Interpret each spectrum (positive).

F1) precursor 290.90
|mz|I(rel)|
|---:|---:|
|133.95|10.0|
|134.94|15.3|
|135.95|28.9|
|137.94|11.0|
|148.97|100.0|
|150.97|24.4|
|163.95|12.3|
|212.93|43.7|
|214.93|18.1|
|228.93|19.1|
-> Reads as inorganic or metal-containing ion. This scan alone may not settle the call. RT 1.5 min.

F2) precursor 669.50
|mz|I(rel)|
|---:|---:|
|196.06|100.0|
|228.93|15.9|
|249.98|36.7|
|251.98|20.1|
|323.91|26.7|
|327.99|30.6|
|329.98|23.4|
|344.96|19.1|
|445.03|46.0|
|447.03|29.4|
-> Reads as inorganic or metal-containing ion. This scan alone may not settle the call. RT 1.5 min.

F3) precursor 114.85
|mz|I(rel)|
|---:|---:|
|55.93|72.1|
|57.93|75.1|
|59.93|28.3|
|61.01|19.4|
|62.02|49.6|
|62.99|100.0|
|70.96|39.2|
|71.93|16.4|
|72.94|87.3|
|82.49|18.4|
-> Reads as inorganic or metal-containing ion. This scan alone may not settle the call. RT 1.5 min.

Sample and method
Sample origin: Brachypodium distachyon
Mass spectrometer: TripleTOF 6600
Preparation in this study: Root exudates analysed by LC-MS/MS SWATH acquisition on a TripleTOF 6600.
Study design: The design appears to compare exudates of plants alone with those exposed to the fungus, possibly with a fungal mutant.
Material: root exudate
Method: LC-MS/MS SWATH, TripleTOF 6600
Study: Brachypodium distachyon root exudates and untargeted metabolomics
